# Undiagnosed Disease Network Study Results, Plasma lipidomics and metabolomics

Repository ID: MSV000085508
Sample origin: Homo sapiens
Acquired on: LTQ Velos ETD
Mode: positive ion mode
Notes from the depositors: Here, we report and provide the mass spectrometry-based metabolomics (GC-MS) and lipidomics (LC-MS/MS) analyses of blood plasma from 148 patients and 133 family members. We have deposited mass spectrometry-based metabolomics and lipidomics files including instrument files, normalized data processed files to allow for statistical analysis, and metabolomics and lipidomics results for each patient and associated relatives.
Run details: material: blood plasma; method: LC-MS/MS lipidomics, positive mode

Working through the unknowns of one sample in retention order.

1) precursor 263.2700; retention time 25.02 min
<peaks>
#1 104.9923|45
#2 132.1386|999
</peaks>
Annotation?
Tentative composition C14H35N2O2+. Confidence 0.74.
Annotated peaks: 132.1386 C7H18NO+

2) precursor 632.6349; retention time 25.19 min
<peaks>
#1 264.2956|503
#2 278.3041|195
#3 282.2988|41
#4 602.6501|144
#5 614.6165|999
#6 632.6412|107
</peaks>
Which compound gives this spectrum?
Reads as inorganic or metal-containing ion. Confidence 0.80.

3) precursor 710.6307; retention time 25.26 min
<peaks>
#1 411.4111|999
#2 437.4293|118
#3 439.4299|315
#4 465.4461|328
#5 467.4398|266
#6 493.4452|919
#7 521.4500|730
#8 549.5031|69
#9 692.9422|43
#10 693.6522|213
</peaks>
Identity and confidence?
Composition C43H84NO6+; not identified further. This scan alone may not settle the call. Much of the strong signal is not assigned to this ion.

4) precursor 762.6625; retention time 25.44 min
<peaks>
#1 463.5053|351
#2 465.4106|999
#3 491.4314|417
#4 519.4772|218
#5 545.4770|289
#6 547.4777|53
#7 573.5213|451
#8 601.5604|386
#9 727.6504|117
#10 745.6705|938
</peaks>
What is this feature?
Composition C47H88NO6+; not identified further. This scan alone may not settle the call.

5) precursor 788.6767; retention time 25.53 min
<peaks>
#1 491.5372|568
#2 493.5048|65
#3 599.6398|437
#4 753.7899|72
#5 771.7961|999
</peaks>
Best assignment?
Tentative composition C49H90NO6+. This scan alone may not settle the call.

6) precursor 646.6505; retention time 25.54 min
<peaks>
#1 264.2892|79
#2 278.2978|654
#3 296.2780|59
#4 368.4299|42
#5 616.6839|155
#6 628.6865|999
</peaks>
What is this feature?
Composition C43H84NO2+; not identified further. This scan alone may not settle the call. Much of the strong signal is not assigned to this ion.

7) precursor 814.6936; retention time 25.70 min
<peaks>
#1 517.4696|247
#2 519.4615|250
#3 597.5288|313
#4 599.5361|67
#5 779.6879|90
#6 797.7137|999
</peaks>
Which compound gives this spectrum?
Tentative composition C51H92NO6+. This scan alone may not settle the call. Much of the strong signal is not assigned to this ion.

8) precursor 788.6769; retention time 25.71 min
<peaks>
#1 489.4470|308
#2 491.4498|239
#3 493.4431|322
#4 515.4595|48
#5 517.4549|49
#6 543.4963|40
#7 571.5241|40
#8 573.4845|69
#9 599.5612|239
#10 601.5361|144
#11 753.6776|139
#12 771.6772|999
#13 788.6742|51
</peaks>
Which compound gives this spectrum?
Tentative composition C49H90NO6+. Confidence 0.74.
Annotated peaks: 599.5612 C37H75O5+ | 771.6772 C49H89NO5+• | 788.6742 C49H90NO6+ precursor
